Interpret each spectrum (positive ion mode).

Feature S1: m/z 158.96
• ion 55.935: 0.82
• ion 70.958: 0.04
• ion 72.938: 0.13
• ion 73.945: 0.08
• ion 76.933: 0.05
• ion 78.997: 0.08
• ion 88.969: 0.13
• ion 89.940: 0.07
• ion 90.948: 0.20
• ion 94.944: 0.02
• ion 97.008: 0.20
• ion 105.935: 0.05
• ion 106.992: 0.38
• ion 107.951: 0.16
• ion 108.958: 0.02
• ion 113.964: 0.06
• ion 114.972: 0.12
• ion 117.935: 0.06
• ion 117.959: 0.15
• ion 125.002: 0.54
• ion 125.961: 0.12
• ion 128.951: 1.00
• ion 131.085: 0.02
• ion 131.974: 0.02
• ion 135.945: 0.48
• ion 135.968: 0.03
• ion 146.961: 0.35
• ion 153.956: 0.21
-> Reads as inorganic or metal-containing ion. It comes off at 2.9 min.

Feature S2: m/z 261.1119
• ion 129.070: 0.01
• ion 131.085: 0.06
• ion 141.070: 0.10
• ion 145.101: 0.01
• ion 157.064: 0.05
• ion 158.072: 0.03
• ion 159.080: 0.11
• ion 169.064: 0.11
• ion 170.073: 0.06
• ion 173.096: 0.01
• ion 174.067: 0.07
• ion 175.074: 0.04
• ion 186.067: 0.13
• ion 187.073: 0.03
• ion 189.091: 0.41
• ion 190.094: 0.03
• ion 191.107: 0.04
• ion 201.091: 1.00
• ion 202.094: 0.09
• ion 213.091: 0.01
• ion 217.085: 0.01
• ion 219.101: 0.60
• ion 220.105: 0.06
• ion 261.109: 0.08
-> Fragments with one fitting formula: 141.070 C11H9+, 131.085 C10H11+. Formula: undetermined. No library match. It comes off at 2.8 min.

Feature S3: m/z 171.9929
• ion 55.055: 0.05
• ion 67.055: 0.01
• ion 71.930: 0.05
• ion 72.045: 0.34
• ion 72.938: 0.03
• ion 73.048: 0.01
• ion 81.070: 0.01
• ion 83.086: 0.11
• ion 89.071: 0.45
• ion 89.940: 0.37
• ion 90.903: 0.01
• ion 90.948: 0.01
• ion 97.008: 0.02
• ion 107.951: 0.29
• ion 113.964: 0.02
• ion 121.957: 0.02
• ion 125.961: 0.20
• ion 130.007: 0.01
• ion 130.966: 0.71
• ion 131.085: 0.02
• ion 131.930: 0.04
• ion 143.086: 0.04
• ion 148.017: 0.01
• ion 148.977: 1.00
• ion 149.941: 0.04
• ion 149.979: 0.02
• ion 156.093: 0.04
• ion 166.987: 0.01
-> Reads as inorganic or metal-containing ion. It comes off at 2.9 min.

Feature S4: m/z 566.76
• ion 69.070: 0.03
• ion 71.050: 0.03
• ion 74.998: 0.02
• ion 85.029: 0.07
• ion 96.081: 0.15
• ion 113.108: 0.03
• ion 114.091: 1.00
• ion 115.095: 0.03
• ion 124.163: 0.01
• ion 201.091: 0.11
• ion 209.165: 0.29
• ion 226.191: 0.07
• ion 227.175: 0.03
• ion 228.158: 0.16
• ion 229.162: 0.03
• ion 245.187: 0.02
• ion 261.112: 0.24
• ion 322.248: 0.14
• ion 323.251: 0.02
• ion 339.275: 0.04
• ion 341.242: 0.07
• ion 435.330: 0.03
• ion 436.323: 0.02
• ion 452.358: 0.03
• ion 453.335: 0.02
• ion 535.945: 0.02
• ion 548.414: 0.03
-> Fragments with one fitting formula: 114.091 C6H12NO+, 96.081 C6H10N+, 85.029 C4H5O2+. Formula: undetermined. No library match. It comes off at 2.9 min.

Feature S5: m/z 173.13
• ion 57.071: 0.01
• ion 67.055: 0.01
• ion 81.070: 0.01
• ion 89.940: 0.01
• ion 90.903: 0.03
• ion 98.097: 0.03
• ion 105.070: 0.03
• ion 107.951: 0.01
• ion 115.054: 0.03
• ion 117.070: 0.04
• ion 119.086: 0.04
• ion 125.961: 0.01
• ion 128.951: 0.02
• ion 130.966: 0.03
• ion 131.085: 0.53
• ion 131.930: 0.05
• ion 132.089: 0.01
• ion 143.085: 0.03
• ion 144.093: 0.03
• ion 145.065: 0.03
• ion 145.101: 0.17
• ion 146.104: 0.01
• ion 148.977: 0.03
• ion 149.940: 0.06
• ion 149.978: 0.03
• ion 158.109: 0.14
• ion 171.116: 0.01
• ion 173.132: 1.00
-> Fragments with one fitting formula: 98.097 C6H12N+. Formula: undetermined. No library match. It comes off at 3.0 min.

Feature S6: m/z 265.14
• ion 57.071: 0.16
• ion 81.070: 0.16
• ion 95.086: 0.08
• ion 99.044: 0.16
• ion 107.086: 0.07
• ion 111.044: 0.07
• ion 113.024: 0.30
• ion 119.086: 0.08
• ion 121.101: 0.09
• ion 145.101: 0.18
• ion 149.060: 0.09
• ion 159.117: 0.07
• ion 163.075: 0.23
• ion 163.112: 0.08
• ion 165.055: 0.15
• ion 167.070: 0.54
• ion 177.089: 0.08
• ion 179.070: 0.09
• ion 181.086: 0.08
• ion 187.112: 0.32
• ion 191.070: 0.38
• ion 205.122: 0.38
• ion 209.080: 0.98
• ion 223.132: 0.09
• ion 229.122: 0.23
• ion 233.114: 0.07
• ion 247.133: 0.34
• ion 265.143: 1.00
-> Fragments with one fitting formula: 113.024 C5H5O3+, 111.044 C6H7O2+, 107.086 C8H11+, 99.044 C5H7O2+, 95.086 C7H11+, 81.070 C6H9+, 57.071 C4H9+. Formula: undetermined. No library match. It comes off at 2.9 min.

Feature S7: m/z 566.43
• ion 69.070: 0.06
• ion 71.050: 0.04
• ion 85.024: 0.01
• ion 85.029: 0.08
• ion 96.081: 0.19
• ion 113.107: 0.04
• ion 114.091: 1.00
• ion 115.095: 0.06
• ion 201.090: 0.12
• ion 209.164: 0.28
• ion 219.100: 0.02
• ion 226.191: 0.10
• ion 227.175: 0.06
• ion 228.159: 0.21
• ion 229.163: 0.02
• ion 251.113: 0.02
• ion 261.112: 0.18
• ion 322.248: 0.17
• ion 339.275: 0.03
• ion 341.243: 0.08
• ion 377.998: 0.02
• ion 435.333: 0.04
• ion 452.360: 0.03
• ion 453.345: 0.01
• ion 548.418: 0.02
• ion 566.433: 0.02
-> Fragments with one fitting formula: 114.091 C6H12NO+, 96.081 C6H10N+, 85.029 C4H5O2+, 69.070 C5H9+. Formula: undetermined. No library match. It comes off at 2.9 min.

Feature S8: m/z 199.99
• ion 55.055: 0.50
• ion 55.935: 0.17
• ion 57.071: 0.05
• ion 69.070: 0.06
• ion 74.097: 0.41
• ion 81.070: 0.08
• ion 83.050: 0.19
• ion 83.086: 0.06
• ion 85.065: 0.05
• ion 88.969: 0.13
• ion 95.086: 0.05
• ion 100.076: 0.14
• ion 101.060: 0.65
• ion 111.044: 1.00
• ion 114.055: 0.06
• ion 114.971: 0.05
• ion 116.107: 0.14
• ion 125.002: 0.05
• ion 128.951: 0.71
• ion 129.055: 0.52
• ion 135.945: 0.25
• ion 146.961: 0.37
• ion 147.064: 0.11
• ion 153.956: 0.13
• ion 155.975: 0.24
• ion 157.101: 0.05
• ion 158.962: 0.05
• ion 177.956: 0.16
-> Probably not a sample metabolite as such: iron adduct ion, FeC4H13O3Cl+. A better scan would help confirm this. It comes off at 2.9 min.

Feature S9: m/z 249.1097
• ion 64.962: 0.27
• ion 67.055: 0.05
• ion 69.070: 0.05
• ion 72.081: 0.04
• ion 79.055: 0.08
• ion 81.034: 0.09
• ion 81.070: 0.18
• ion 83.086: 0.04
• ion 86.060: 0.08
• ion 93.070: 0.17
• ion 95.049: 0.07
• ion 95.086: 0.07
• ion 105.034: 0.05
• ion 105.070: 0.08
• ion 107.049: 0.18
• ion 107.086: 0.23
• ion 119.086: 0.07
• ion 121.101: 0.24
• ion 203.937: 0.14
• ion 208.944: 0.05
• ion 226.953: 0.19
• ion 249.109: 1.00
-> Fragments with one fitting formula: 119.086 C9H11+, 107.086 C8H11+, 107.049 C7H7O+, 105.070 C8H9+, 95.086 C7H11+, 95.049 C6H7O+, 93.070 C7H9+, 86.060 C4H8NO+, 83.086 C6H11+, 81.070 C6H9+, 81.034 C5H5O+, 79.055 C6H7+, 72.081 C4H10N+, 69.070 C5H9+, 67.055 C5H7+. Formula: undetermined. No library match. It comes off at 3.0 min.

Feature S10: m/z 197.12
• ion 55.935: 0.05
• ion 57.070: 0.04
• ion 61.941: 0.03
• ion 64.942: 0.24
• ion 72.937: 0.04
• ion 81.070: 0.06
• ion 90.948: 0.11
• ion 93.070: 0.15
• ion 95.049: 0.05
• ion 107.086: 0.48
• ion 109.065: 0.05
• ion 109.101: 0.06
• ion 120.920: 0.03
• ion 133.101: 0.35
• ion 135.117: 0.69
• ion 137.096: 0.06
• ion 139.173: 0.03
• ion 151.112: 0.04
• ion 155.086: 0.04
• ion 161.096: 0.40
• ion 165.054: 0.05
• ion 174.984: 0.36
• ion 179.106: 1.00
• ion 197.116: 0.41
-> Formula: undetermined. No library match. It comes off at 2.8 min.

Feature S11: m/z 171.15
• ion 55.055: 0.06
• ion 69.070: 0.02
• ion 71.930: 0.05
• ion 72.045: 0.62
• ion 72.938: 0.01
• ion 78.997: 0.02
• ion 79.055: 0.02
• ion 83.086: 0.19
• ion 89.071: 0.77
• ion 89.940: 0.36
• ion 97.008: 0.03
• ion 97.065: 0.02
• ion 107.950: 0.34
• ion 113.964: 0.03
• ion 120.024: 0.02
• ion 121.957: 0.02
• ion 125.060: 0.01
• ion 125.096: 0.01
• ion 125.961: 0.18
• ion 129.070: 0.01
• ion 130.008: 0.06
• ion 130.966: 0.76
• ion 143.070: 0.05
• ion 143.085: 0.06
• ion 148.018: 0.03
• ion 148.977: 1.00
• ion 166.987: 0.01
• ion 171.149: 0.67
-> Fragments with one fitting formula: 89.071 C3H9N2O+, 83.086 C6H11+, 72.045 C3H6NO+, 55.055 C4H7+. Formula: undetermined. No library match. It comes off at 2.8 min.

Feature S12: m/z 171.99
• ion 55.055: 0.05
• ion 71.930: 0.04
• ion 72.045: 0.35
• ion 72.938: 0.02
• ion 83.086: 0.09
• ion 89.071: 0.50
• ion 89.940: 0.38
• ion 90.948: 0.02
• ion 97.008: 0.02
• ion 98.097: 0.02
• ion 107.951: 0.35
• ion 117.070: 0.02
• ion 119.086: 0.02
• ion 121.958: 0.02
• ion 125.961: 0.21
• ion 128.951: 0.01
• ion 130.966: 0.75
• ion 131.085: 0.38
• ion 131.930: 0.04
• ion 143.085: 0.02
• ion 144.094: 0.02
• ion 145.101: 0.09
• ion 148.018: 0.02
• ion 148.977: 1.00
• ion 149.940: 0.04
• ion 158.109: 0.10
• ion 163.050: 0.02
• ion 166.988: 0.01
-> Reads as inorganic or metal-containing ion. It comes off at 3.0 min.

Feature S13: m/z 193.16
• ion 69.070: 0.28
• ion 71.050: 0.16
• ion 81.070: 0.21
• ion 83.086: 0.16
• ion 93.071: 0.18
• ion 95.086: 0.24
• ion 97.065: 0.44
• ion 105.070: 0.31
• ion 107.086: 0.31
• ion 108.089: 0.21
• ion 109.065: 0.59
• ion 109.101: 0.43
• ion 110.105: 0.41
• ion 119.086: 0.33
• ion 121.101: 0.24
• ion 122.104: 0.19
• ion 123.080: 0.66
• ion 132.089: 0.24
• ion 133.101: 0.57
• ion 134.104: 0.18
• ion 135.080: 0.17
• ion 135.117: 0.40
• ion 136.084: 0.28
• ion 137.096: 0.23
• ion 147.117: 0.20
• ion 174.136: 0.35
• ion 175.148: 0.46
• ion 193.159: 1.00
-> Fragments with one fitting formula: 123.080 C8H11O+, 119.086 C9H11+, 109.101 C8H13+, 109.065 C7H9O+, 107.086 C8H11+, 105.070 C8H9+, 97.065 C6H9O+, 95.086 C7H11+, 93.071 C7H9+, 83.086 C6H11+, 81.070 C6H9+, 71.050 C4H7O+, 69.070 C5H9+. Formula: undetermined. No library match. It comes off at 3.0 min.

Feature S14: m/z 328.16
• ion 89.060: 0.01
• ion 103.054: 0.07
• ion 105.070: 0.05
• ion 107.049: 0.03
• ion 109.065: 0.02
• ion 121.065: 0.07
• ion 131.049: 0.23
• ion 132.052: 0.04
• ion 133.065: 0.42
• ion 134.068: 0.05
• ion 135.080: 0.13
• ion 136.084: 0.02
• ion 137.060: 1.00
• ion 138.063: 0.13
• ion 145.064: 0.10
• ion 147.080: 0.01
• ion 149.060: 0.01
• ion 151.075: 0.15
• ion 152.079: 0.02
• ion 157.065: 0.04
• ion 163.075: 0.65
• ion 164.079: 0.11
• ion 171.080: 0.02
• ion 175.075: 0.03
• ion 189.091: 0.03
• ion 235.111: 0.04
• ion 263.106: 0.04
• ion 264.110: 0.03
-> Fragments with one fitting formula: 121.065 C8H9O+, 103.054 C8H7+. Formula: undetermined. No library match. It comes off at 2.9 min.

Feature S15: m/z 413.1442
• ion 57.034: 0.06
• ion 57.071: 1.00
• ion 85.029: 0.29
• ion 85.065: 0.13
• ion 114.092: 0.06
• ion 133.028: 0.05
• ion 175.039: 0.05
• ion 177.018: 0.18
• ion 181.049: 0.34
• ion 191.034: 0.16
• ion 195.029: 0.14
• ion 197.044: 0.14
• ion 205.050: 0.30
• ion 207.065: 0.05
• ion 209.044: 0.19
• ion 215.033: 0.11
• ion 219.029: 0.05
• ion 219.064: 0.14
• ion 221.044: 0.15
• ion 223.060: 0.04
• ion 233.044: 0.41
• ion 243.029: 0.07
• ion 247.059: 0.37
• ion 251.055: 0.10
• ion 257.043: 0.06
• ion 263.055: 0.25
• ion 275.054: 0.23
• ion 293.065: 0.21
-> Fragments with one fitting formula: 114.092 C6H12NO+, 85.065 C5H9O+, 85.029 C4H5O2+, 57.071 C4H9+, 57.034 C3H5O+. Formula: undetermined. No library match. It comes off at 3.0 min.

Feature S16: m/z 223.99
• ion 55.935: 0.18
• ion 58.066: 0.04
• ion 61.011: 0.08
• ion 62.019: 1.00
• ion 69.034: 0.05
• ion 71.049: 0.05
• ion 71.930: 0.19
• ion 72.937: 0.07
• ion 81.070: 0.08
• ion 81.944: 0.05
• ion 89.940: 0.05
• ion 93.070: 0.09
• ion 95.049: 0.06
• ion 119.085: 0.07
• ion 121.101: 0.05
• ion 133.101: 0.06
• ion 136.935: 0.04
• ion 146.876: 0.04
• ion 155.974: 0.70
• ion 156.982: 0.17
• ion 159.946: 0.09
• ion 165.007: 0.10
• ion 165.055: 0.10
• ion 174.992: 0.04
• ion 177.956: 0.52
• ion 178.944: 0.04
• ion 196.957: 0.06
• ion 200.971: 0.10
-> Reads as inorganic or metal-containing ion. It comes off at 2.8 min.

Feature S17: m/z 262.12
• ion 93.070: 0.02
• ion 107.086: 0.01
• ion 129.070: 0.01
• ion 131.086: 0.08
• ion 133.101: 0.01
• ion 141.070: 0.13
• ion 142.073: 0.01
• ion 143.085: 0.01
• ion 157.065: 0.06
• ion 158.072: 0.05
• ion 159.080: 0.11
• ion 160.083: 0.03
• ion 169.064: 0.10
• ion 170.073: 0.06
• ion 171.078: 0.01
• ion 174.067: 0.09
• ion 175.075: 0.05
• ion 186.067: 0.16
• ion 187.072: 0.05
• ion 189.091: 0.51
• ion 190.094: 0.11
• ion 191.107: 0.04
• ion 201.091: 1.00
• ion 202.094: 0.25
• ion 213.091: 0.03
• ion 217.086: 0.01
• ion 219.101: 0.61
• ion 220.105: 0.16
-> Probably not a sample metabolite as such: calcium adduct ion, CaC9H22N2O4+. It comes off at 2.9 min.

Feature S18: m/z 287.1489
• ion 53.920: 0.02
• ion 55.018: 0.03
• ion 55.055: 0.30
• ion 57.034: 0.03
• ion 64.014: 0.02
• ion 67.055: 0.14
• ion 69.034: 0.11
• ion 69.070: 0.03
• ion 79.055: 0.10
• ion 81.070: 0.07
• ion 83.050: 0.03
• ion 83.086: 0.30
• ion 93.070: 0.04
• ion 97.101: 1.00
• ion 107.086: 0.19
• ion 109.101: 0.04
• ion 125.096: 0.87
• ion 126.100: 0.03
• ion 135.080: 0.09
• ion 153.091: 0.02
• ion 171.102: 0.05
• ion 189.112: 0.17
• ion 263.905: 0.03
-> Fragments with one fitting formula: 171.102 C9H15O3+, 125.096 C8H13O+, 107.086 C8H11+, 97.101 C7H13+, 83.086 C6H11+, 81.070 C6H9+, 79.055 C6H7+, 69.034 C4H5O+, 67.055 C5H7+, 55.055 C4H7+. Formula: undetermined. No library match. It comes off at 2.9 min.

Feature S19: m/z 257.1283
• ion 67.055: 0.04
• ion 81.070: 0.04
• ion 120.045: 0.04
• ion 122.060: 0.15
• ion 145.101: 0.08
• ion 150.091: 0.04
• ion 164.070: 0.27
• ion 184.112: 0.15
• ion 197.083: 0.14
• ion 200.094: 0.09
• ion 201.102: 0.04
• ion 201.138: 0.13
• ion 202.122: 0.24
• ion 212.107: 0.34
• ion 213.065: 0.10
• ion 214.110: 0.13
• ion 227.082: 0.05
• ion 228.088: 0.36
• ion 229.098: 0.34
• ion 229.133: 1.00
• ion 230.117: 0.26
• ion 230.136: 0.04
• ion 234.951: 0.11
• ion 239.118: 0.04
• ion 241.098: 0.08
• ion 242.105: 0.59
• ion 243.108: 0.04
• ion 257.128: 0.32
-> Fragments with one fitting formula: 122.060 C7H8NO+. Formula: undetermined. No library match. It comes off at 3.0 min.

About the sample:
Sample origin: Euphorbiaceae
MS platform: Q-Exactive Plus
Preparation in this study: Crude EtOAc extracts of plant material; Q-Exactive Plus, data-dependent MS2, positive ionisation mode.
Method: Q-Exactive Plus, ddMS2, positive mode
Setting: New Caledonia
Material: plant crude extract
Extract: ethyl acetate
Study: New Caledonian Euphorbiaceae part1
MassIVE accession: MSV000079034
